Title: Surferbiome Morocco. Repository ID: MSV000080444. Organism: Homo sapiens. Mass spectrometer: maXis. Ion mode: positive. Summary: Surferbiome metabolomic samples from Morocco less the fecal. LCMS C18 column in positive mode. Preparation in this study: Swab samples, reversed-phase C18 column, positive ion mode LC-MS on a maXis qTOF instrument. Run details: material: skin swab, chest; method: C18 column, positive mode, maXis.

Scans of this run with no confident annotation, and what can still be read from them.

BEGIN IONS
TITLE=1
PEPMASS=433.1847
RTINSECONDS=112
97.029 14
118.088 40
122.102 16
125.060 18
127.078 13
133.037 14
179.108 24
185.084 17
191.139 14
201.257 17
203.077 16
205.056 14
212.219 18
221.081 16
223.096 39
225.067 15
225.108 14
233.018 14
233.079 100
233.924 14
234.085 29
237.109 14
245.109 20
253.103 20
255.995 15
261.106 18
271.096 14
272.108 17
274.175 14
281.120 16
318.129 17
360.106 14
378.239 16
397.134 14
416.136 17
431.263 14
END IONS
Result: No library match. No formula scored well. Fragments with one fitting formula: 127.078 C7H11O2+, 118.088 C5H12NO2+.

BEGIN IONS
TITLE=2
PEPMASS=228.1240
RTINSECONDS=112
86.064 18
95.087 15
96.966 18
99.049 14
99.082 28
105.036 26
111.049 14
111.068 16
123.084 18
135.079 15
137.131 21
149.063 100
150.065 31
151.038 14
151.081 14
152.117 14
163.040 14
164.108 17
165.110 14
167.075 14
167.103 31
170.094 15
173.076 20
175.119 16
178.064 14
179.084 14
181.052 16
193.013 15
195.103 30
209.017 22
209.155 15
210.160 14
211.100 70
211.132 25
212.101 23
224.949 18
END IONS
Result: Ion formula probably C11H18NO4+. Some main peaks are unassigned, so the spectrum may be mixed.

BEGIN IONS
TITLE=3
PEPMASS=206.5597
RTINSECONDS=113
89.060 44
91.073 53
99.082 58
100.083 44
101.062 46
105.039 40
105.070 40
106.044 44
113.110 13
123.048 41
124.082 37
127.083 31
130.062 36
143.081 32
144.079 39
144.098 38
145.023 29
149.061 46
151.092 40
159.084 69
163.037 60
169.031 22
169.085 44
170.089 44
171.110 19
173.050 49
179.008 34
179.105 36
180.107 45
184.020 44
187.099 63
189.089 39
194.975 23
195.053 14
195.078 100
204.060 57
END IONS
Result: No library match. No formula scored well.

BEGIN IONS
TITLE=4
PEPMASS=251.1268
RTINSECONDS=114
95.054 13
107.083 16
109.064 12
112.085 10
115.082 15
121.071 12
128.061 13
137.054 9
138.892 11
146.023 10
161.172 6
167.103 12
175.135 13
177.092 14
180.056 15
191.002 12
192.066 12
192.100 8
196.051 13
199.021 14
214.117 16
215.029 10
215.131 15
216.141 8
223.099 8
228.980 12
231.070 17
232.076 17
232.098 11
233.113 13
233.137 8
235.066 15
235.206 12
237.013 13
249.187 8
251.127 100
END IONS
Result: Ion formula probably C12H20NaO4+. This ion alone may not settle the call.

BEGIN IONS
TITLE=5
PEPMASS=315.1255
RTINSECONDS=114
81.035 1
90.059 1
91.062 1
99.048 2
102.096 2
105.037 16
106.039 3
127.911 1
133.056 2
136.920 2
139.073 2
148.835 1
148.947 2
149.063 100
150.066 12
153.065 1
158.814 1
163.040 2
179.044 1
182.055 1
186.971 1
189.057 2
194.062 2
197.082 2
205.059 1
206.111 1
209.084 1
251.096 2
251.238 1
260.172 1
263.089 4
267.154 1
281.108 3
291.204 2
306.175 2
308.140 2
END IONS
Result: [M+H]+ of C18H18O5; best candidate, uncertain: Diethylene glycol dibenzoate, O=C(OCCOCCOC(=O)c1ccccc1)c1ccccc1. This scan alone may not settle the call.
Structure candidates for C18H18O5 [M+H]+, most likely first: Diethylene glycol dibenzoate, O=C(OCCOCCOC(=O)c1ccccc1)c1ccccc1 (0.56); none of these (0.44)
Annotated peaks: m/z 149.063 C9H9O2+ (loss of C9H10O3)

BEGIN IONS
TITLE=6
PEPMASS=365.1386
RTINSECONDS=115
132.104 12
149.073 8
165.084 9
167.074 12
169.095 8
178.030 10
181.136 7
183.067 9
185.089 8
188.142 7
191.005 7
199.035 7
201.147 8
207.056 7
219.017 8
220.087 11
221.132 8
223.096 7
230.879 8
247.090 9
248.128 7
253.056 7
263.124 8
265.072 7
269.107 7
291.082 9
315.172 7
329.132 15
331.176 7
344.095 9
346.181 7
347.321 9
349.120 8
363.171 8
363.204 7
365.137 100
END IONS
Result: Ion formula C20H22NaO5+; adduct and structure open. This ion alone may not settle the call.

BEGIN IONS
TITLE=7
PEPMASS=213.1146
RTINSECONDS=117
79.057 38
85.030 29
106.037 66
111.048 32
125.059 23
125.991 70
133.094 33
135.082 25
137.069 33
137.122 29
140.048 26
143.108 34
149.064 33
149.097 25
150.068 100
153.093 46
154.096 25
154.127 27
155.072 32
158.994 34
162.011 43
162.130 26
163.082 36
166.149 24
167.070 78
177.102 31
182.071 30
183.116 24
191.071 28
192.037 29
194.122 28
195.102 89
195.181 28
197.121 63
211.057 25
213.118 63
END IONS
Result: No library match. Candidate ion formulas, none certain: C11H17O4+ (39% of fragment height). Top candidate: [M+H]+ of C11H16O4. Assuming C11H17O4+: peaks explained: 195.102 C11H15O3+, 167.070 C9H11O3+, 155.072 C8H11O3+, 153.093 C9H13O2+, 149.097 C10H13O+, 143.108 C8H15O2+, 135.082 C9H11O+, 85.030 C4H5O2+. Mass differences fit C2H4O2 to 153.093, CH2O2 + H2O to 149.097.

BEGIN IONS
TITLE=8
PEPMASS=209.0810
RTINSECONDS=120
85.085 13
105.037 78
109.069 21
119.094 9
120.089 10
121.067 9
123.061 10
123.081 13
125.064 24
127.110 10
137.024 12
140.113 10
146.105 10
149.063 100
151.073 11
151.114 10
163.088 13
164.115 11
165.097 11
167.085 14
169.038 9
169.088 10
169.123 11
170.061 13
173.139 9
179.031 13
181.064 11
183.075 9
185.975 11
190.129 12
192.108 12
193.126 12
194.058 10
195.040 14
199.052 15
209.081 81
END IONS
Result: Ion formula probably C11H13O4+. This scan alone may not settle the call. Some main peaks are unassigned, so the spectrum may be mixed.

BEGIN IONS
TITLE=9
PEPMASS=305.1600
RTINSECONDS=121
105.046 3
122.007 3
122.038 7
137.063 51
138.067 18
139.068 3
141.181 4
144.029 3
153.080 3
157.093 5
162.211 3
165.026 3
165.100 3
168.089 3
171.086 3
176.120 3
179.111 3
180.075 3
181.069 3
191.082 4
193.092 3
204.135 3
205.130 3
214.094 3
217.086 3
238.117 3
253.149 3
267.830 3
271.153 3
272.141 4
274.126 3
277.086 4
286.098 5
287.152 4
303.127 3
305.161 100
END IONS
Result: Ion formula probably C12H26NaO7+. This ion alone may not settle the call.

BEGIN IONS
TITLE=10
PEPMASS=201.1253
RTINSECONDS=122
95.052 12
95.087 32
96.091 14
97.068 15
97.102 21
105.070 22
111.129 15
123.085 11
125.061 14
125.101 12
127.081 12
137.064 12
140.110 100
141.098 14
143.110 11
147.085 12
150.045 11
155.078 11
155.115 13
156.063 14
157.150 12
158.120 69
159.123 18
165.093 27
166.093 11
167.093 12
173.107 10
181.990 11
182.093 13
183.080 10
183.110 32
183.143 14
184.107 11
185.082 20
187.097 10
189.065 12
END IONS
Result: Likely formula C9H16N2O3 ([M+H]+, ion C9H17N2O3+). Some main peaks are unassigned, so the spectrum may be mixed.

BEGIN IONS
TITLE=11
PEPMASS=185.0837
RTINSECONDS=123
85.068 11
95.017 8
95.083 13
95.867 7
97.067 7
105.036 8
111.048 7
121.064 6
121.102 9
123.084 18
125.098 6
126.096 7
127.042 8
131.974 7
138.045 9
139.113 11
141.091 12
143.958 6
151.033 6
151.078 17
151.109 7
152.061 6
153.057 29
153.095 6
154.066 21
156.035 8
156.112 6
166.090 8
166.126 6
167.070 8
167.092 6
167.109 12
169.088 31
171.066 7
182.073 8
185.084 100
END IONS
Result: Ion formula C9H13O4+; adduct and structure open. This scan alone may not settle the call.

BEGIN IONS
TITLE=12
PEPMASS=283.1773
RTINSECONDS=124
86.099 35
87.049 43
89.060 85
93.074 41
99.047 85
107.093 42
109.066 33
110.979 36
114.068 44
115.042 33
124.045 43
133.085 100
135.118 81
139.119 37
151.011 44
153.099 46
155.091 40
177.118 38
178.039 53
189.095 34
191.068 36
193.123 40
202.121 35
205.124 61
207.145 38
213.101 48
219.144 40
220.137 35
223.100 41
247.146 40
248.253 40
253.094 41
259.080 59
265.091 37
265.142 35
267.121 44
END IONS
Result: Ion formula probably C12H27O7+. This scan alone may not settle the call. Some main peaks are unassigned, so the spectrum may be mixed.

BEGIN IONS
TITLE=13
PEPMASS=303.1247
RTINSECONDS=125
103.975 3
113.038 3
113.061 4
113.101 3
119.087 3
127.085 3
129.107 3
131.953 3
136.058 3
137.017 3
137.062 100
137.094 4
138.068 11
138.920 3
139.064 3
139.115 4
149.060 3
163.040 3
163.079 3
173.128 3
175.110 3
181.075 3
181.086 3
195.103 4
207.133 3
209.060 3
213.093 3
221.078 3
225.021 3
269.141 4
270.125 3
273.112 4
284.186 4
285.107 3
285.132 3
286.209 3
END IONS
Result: Likely formula C17H18O5 ([M+H]+, ion C17H19O5+).
Annotated peaks: m/z 137.062 C8H9O2+ (loss of C9H10O3)

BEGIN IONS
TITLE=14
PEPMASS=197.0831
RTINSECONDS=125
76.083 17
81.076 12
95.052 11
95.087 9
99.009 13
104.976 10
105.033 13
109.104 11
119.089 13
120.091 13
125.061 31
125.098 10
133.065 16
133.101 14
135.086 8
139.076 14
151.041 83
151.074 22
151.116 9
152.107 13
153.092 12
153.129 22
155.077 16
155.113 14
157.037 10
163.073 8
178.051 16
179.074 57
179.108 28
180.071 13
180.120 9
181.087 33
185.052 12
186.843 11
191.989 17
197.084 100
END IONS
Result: Ion formula probably C10H13O4+.

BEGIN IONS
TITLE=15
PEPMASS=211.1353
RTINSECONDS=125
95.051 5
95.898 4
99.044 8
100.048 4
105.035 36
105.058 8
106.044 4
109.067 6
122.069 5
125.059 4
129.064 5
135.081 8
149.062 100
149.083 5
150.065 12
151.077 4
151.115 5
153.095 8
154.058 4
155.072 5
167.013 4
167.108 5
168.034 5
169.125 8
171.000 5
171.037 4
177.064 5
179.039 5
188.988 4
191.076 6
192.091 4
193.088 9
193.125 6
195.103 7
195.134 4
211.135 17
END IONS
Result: Likely formula C12H18O3 ([M+H]+, ion C12H19O3+).
Annotated peaks: m/z 95.051 C6H7O+ (loss of C6H12O2); m/z 99.044 C5H7O2+ (loss of C7H12O); m/z 105.035 C7H5O+ (loss of C5H14O2); m/z 109.067 C7H9O+ (loss of C5H10O2); m/z 135.081 C9H11O+ (loss of C3H8O2); m/z 149.062 C9H9O2+ (loss of C3H10O); m/z 151.077 C9H11O2+ (loss of C3H8O); m/z 155.072 C8H11O3+ (loss of C4H8); m/z 167.108 C10H15O2+ (loss of C2H4O); m/z 169.125 C10H17O2+ (loss of C2H2O); m/z 193.125 C12H17O2+ (loss of H2O); m/z 195.103 C11H15O3+ (loss of CH4); m/z 211.135 precursor
